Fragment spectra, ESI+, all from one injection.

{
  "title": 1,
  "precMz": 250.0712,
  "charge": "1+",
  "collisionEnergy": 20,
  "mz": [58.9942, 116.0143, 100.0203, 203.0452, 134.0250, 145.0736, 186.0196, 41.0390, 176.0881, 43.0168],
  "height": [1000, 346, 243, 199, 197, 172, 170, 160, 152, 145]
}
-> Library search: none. Candidate ion formulas, none certain: C9H16NO5S+ (82% of fragment height). Fragments with one fitting formula: 43.0168 C2H3O+, 41.0390 C3H5+. tR 4.6 min.

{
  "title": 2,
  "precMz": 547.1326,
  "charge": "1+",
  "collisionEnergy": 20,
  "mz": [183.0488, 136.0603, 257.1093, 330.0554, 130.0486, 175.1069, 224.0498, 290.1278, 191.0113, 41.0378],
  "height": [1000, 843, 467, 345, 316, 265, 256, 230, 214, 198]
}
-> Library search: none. Formula: undetermined. Fragments with one fitting formula: 41.0378 C3H5+. tR 4.8 min.

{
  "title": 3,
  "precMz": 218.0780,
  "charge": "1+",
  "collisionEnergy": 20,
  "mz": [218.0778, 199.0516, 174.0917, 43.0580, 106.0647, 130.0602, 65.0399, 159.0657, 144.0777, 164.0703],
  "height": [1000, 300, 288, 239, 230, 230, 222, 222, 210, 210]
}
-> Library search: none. Formula: undetermined. Neutral losses: C2H2O3 to 144.0777. Fragments with one fitting formula: 65.0399 C5H5+. tR 4.6 min.

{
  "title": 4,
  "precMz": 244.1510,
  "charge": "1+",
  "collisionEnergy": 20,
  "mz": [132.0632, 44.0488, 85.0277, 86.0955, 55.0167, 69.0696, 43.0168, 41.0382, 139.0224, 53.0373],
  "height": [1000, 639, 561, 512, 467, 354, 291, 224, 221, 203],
  "ion": ["C5H10NO3+", "C2H6N+", "C4H5O2+", "C5H12N+", "C3H3O+", "C5H9+", "C2H3O+", "C3H5+", "", "C4H5+"]
}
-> Tentative composition C12H22NO4+. This scan alone may not settle the call. (p = 0.73). tR 4.7 min.

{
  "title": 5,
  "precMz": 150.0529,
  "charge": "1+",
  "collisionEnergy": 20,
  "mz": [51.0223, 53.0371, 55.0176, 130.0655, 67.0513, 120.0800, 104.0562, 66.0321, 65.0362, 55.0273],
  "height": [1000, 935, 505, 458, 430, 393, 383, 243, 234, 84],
  "ion": ["C4H3+ (loss of C2H6NNaO2)", "", "C3H3O+ (loss of C3H6NNaO)", "", "", "", "", "", "", ""]
}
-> Tentative composition C6H9NNaO2+. This ion alone may not settle the call. (p = 0.61). tR 4.8 min.

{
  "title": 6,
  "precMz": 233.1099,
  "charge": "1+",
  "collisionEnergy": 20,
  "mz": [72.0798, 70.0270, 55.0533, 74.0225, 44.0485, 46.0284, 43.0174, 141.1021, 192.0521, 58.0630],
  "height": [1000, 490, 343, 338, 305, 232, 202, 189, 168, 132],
  "ion": ["C4H10N+", "C3H4NO+", "C4H7+", "C2H4NO2+", "C2H6N+", "CH4NO+", "C2H3O+", "C7H13N2O+ (loss of C2H4O4)", "", "C3H8N+"]
}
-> Tentative composition C9H17N2O5+. Likely class: Carboxylic acids and derivatives. (p = 0.64). tR 4.7 min.

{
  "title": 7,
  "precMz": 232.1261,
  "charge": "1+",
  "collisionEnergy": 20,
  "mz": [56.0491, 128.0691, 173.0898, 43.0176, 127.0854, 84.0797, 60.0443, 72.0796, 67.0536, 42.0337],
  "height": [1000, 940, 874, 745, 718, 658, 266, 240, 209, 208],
  "ion": ["C3H6N+", "C6H10NO2+", "C7H13N2O3+ (loss of C2H5NO)", "C2H3O+", "C6H11N2O+", "C5H10N+", "C2H6NO+", "C4H10N+", "C5H7+", "C2H4N+"]
}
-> [M+H]+ of C9H17N3O4; a weak lead is N-acetylhomocitrulline, CC(=O)NC(CCCCNC(N)=O)C(=O)O or something close to it. Likely class: Carboxylic acids and derivatives. (p = 0.51). tR 4.8 min.
Possible structures for C9H17N3O4 [M+H]+ (probability): N-acetylhomocitrulline, CC(=O)NC(CCCCNC(N)=O)C(=O)O 0.41 | CC(=O)NC(=O)NCCCCC(N)C(=O)O (in silico) 0.04 | none of these 0.55

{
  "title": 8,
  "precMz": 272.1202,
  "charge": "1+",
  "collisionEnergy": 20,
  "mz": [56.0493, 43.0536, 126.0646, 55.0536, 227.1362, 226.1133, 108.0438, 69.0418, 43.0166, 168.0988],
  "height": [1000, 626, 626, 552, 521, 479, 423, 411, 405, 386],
  "ion": ["C3H6N+", "C3H7+", "C5H8N3O+", "C4H7+", "", "", "C6H6NO+", "", "C2H3O+", "C4H14N3O4+"]
}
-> Ion C11H18N3O5+, likely [M+H-H2O]+ of C11H19N3O6; structure open. This ion alone may not settle the call. (p = 0.79). tR 4.7 min.

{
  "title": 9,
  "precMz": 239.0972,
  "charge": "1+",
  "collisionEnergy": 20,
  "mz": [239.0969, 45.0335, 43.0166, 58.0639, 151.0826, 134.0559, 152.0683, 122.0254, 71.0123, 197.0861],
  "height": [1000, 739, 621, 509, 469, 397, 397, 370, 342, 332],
  "ion": ["precursor", "C2H5O+", "C2H3O+", "C3H8N+", "C6H12N2NaO+ (loss of C3H4O3)", "C6H9NNaO+", "", "", "C3H3O2+", ""]
}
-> Likely 2,5-Bis(acetylamino)pentanoic acid, CC(=O)NCCCC(NC(C)=O)C(=O)O (C9H16N2O4, [M+Na]+). Likely class: Carboxylic acids and derivatives. This ion alone may not settle the call. (p = 0.80). tR 4.7 min.

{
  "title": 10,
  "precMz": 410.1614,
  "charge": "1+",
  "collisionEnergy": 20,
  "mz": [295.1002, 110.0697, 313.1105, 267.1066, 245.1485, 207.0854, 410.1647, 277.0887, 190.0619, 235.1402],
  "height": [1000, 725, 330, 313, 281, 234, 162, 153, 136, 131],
  "ion": ["C12H15N4O5+", "C5H8N3+", "C12H17N4O6+ (loss of C5H7NO)", "C11H15N4O4+", "C11H21N2O4+", "", "precursor", "", "", ""]
}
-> Ion C17H24N5O7+, likely [M+H]+ of C17H23N5O7; structure open. This scan alone may not settle the call. (p = 0.84). tR 4.8 min.
Possible structures for C17H23N5O7 [M+H]+ (probability): CC(=O)NC(CC(=O)O)C(=O)NC(Cc1cnc[nH]1)C(=O)N1CCCC1C(=O)O (in silico) 0.15 | none of these 0.85

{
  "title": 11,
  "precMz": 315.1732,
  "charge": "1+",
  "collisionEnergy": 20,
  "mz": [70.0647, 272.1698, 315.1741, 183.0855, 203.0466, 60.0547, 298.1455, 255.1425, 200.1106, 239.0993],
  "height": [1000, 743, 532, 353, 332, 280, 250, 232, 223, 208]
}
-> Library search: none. Formula: undetermined. Neutral losses: NH3 to 298.1455, HNCO to 272.1698. Fragments with one fitting formula: 70.0647 C4H8N+. tR 4.6 min.

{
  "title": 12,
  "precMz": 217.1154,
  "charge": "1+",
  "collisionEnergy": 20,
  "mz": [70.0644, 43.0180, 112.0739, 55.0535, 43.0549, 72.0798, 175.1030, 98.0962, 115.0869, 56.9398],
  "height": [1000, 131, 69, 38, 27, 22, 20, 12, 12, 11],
  "ion": ["C4H8N+", "C2H3O+", "C6H10NO+", "", "", "", "", "", "", ""]
}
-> Likely 2,5-Bis(acetylamino)pentanoic acid, CC(=O)NCCCC(NC(C)=O)C(=O)O (C9H16N2O4, [M+H]+). Likely class: Carboxylic acids and derivatives. (p = 0.82). tR 4.7 min.
Possible structures for C9H16N2O4 [M+H]+ (probability): 2,5-Bis(acetylamino)pentanoic acid, CC(=O)NCCCC(NC(C)=O)C(=O)O 0.82 | none of these 0.18

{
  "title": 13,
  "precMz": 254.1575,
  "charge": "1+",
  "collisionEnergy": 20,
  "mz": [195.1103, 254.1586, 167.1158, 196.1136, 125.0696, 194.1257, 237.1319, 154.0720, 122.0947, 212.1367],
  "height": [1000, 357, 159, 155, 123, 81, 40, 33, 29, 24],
  "ion": ["", "precursor", "", "", "C6H9N2O+", "C10H16N3O+ (loss of CH4N2O)", "C11H17N4O2+ (loss of NH3)", "", "", ""]
}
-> [M+H]+ of C11H19N5O2; a weak lead is Verpacamide A, NC(N)=NCCCC1NC(=O)C2CCCN2C1=O or something close to it. Likely class: Carboxylic acids and derivatives. This scan alone may not settle the call. (p = 0.53). tR 4.8 min.
Possible structures for C11H19N5O2 [M+H]+ (probability): Verpacamide A, NC(N)=NCCCC1NC(=O)C2CCCN2C1=O 0.53 | none of these 0.47

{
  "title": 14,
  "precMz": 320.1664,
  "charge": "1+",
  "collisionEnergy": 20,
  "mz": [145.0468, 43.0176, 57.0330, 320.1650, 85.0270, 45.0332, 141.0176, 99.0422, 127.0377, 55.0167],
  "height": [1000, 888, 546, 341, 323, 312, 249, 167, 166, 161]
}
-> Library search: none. Candidate ion formulas, none certain: C12H27NNaO7+ (95% of fragment height). Fragments with one fitting formula: 57.0330 C3H5O+, 55.0167 C3H3O+, 45.0332 C2H5O+, 43.0176 C2H3O+. tR 4.7 min.

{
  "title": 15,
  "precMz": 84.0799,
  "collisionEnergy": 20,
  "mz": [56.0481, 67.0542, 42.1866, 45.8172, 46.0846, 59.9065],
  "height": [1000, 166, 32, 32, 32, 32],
  "ion": ["C3H6N+ (loss of C2H4)", "C5H7+ (loss of NH3)", "", "", "", ""]
}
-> Ion C5H10N+, likely [M+H]+ of C5H9N; structure open. (p = 0.76). tR 4.8 min.
Possible structures for C5H9N [M+H]+ (probability): 1,2,3,6-Tetrahydropyridine, C1=CCNCC1 0.17 | 2-Methylbutyronitrile, CCC(C)C#N 0.05 | none of these 0.78

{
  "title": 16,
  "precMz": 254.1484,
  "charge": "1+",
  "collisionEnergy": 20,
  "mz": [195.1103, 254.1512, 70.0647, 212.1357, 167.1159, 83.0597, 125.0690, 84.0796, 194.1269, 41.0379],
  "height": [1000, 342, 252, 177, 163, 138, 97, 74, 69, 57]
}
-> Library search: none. Candidate ion formulas, none certain: C12H20N3O3+ (89% of fragment height). Top candidate: [M+H]+ of C12H19N3O3. Under C12H20N3O3+: assigned ions: 195.1103 C10H15N2O2+, 194.1269 C10H16N3O+, 167.1159 C9H15N2O+, 125.0690 C6H9N2O+, 84.0796 C5H10N+, 83.0597 C4H7N2+, 70.0647 C4H8N+, 41.0379 C3H5+. The spectrum may be mixed. tR 4.7 min.

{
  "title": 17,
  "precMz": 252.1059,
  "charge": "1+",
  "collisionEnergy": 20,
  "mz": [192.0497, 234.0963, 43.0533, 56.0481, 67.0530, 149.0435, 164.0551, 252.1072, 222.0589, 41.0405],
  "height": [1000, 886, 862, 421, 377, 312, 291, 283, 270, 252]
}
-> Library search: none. Formula: undetermined. Neutral losses: H2O to 234.0963. Fragments with one fitting formula: 56.0481 C3H6N+, 43.0533 C3H7+. tR 4.7 min.

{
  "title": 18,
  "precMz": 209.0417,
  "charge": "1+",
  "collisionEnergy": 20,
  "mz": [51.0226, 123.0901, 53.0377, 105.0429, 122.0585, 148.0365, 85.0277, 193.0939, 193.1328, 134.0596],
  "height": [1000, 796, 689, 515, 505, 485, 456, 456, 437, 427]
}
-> Tentative composition C8H10NaO5+. This ion alone may not settle the call. Some main peaks are unassigned, so the spectrum may be mixed. tR 4.7 min.

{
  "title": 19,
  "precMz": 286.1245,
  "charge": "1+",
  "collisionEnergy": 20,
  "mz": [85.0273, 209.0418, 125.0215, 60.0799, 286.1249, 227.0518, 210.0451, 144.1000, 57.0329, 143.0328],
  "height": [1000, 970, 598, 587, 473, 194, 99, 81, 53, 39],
  "ion": ["C4H5O2+", "C10H9O5+ (loss of C3H11NO)", "C6H5O3+", "C3H10N+", "precursor", "C10H11O6+ (loss of C3H9N)", "", "C7H14NO2+", "C3H5O+", ""]
}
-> Tentatively 5-hydroxymethyl-2-furoylcarnitine, C[N+](C)(C)CC(CC(=O)[O-])OC(=O)c1ccc(CO)o1 (C13H19NO6, [M+H]+). (p = 0.51). tR 4.7 min.
Possible structures for C13H19NO6 [M+H]+ (probability): 5-hydroxymethyl-2-furoylcarnitine, C[N+](C)(C)CC(CC(=O)[O-])OC(=O)c1ccc(CO)o1 0.51 | C=C(C(=C)C(=O)OC(CC(=O)[O-])C[N+](C)(C)C)C(=O)O 0.06 | none of these 0.43

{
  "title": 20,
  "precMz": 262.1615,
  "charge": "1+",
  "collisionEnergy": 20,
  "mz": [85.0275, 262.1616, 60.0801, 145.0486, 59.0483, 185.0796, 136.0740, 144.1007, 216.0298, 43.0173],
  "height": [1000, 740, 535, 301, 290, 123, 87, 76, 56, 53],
  "ion": ["C4H5O2+", "precursor", "C3H10N+", "C6H9O4+", "C3H7O+", "C9H13O4+ (loss of C3H11NO)", "C8H10NO+", "C7H14NO2+", "", "C2H3O+"]
}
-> Tentatively the lipid CAR 5:0;O (C12H23NO5, [M+H]+). (p = 0.61). tR 4.6 min.

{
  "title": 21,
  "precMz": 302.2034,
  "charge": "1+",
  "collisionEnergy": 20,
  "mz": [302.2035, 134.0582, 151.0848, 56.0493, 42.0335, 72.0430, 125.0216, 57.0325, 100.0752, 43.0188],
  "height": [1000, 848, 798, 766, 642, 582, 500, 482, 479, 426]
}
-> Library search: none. Candidate ion formulas, none certain: C14H28N3O4+ (92% of fragment height). Fragments with one fitting formula: 72.0430 C3H6NO+, 57.0325 C3H5O+, 56.0493 C3H6N+, 43.0188 C2H3O+, 42.0335 C2H4N+. tR 4.8 min.

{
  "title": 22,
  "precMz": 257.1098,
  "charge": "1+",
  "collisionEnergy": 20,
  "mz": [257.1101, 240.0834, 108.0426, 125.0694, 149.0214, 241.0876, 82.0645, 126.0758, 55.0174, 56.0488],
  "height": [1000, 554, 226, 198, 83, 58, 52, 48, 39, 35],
  "ion": ["precursor", "C11H14NO5+ (loss of NH3)", "C6H6NO+", "C6H9N2O+", "C8H5O3+", "", "C5H8N+", "", "C3H3O+", "C3H6N+"]
}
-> Tentative composition C11H17N2O5+. (p = 0.65). tR 4.7 min.
Possible structures for C11H16N2O5 [M+H]+ (probability): 1-(beta-Ribofuranosyl)-1,4-dihydronicotinamide, NC(=O)C1=CN(C2OC(CO)C(O)C2O)C=CC1 0.47 | none of these 0.53

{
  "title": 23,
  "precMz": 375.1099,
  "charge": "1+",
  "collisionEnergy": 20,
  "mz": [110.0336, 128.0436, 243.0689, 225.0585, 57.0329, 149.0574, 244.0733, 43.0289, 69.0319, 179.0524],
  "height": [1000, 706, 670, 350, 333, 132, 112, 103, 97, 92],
  "ion": ["C4H4N3O+", "C4H6N3O2+", "", "", "C3H5O+", "", "", "", "", ""]
}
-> Tentative composition C13H19N4O9+. (p = 0.58). tR 4.8 min.
Possible structures for C13H18N4O9 [M+H]+ (probability): Nc1c(C(=O)NC(CC(=O)O)C(=O)O)ncn1C1OC(CO)C(O)C1O 0.44 | none of these 0.56

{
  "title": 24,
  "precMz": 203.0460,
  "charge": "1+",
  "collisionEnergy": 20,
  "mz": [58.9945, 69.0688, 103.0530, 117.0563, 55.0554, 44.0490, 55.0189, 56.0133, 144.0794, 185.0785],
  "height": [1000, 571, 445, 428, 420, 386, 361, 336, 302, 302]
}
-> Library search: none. Formula: undetermined. Fragments with one fitting formula: 69.0688 C5H9+, 56.0133 C2H2NO+, 55.0554 C4H7+, 55.0189 C3H3O+, 44.0490 C2H6N+. tR 4.6 min.

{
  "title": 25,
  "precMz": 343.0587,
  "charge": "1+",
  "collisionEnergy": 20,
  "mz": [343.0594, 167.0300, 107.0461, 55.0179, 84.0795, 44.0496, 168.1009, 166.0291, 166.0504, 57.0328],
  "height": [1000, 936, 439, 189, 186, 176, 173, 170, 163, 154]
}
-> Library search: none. Formula: undetermined. Neutral losses: C6H8O6 to 167.0300. Fragments with one fitting formula: 84.0795 C5H10N+, 57.0328 C3H5O+, 55.0179 C3H3O+, 44.0496 C2H6N+. tR 4.6 min.

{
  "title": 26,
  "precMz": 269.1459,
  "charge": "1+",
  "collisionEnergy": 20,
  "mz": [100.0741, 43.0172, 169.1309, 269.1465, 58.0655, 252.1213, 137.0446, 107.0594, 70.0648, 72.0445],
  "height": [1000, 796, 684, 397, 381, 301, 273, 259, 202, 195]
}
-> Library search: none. Candidate ion formulas, none certain: C13H21N2O4+ (75% of fragment height). Top candidate: [M+H]+ of C13H20N2O4. Under C13H21N2O4+: fragment formulas: 252.1213 C13H18NO4+, 169.1309 C9H17N2O+, 107.0594 C6H7N2+, 100.0741 C5H10NO+, 72.0445 C3H6NO+, 70.0648 C4H8N+, 58.0655 C3H8N+, 43.0172 C2H3O+. Neutral losses: NH3 to 252.1213. tR 4.8 min.

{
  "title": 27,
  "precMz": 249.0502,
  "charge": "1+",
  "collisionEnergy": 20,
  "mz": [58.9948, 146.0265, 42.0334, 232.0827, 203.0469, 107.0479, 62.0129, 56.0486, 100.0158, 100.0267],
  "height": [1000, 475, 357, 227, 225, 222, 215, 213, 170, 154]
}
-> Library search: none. Candidate ion formulas, none certain: C8H13N2O5S+ (86% of fragment height). Neutral losses: CH2O2 to 203.0469. Fragments with one fitting formula: 56.0486 C3H6N+, 42.0334 C2H4N+. tR 4.7 min.

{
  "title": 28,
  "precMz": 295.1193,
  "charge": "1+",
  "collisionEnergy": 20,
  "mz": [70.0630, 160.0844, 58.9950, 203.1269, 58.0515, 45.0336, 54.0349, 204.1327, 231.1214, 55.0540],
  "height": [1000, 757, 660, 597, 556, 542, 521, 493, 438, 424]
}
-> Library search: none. Candidate ion formulas, none certain: C13H19N4O2S+ (86% of fragment height). Fragments with one fitting formula: 70.0630 C4H8N+, 55.0540 C4H7+, 54.0349 C3H4N+, 45.0336 C2H5O+. tR 4.6 min.

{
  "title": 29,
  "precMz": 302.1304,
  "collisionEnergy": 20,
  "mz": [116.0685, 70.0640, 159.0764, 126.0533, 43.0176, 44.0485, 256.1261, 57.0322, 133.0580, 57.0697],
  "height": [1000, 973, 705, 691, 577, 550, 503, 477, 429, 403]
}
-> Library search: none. Candidate ion formulas, none certain: C12H20N3O6+ (87% of fragment height). Neutral losses: CH2O2 to 256.1261. Fragments with one fitting formula: 116.0685 C5H10NO2+, 70.0640 C4H8N+, 57.0697 C4H9+, 57.0322 C3H5O+, 44.0485 C2H6N+, 43.0176 C2H3O+. tR 4.6 min.

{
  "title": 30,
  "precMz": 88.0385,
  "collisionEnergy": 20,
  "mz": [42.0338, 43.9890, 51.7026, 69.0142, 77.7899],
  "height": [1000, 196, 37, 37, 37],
  "ion": ["C2H4N+ (loss of CH2O2)", "", "", "", ""]
}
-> Ion formula C3H6NO2+; adduct and structure open. (p = 0.95). tR 4.7 min.
Possible structures for C3H5NO2 [M+H]+ (probability): 2-Oxazolidinone, O=C1NCCO1 0.32 | Dehydroalanine, C=C(N)C(=O)O 0.05 | none of these 0.63

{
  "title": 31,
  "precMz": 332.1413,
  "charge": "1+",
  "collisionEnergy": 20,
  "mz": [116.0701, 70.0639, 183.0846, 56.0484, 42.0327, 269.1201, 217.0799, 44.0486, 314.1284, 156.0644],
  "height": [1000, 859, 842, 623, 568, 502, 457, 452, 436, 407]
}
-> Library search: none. Candidate ion formulas, none certain: C11H23N3NaO7+ (92% of fragment height); C13H22N3O7+ (83% of fragment height). Neutral losses: H2O to 314.1284. Fragments with one fitting formula: 116.0701 C5H10NO2+, 70.0639 C4H8N+, 56.0484 C3H6N+, 44.0486 C2H6N+, 42.0327 C2H4N+. tR 4.6 min.

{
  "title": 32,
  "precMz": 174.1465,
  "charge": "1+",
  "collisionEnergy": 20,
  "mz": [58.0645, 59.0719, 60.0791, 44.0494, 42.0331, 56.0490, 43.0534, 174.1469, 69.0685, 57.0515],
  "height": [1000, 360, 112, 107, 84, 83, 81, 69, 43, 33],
  "ion": ["C3H8N+", "", "C3H10N+", "C2H6N+", "C2H4N+", "C3H6N+", "C3H7+", "precursor", "C5H9+", ""]
}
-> Ion C9H20NO2+, likely [M+H]+ of C9H19NO2; structure open. Likely class: Carboxylic acids and derivatives. (p = 0.74). tR 4.8 min.
Possible structures for C9H19NO2 [M+H]+ (probability): [(1S)-1-carboxy-3-methylbutyl]-trimethylazanium, CC(C)CC(C(=O)[O-])[N+](C)(C)C 0.25 | 1-carboxypentyl(trimethyl)azanium, CCCCC(C(=O)[O-])[N+](C)(C)C (in silico) 0.03 | none of these 0.72

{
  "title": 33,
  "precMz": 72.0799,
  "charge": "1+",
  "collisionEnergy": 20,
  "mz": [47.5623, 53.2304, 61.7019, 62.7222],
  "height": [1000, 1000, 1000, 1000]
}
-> Ion formula C4H10N+; adduct and structure open. This scan alone may not settle the call. Some main peaks are unassigned, so the spectrum may be mixed. tR 4.8 min.

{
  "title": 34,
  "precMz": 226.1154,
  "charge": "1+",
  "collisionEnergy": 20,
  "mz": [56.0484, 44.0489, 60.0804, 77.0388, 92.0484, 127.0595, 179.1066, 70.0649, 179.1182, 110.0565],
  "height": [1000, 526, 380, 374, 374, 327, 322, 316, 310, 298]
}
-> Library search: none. Formula: undetermined. Fragments with one fitting formula: 70.0649 C4H8N+, 60.0804 C3H10N+, 56.0484 C3H6N+, 44.0489 C2H6N+. tR 4.8 min.

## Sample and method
Source: Homo sapiens
Acquired on: Bruker TIMS tof MS
Preparation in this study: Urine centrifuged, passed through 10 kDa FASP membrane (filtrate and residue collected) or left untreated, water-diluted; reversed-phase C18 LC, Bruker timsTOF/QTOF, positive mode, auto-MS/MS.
Material: urine
Extract: FASP filtrate
Run details: chromatography: Reversed phase; Bruker Intensity Solo 1.8 C18-2 (2.1 × 100 mm 1.8 μm 90 Å); factor: Metabolite peak Area; sample source: Urine
Dataset: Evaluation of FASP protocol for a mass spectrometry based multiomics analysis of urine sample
